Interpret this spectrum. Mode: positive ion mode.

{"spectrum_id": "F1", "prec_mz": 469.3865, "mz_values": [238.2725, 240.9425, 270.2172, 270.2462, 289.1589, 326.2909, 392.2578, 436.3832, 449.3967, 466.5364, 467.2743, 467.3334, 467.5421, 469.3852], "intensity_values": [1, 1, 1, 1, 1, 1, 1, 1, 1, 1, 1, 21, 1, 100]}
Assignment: Ion formula probably C26H54NaO5+. Another ion of the same compound would help confirm this. Observed at 8.6 min.

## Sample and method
Sample origin: Homo sapiens
Mass spectrometer: maXis impact HD
Preparation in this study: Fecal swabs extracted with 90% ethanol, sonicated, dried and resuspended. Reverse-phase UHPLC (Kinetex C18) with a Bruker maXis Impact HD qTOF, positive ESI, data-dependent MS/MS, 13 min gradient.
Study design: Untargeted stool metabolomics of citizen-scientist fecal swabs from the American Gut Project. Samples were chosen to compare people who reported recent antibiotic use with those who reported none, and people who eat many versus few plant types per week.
Material: stool (fecal swab)
Method: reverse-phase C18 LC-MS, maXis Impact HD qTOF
Extract: 90% ethanol-water
Project: American Gut Phase 1 - Metabolomics
Accession: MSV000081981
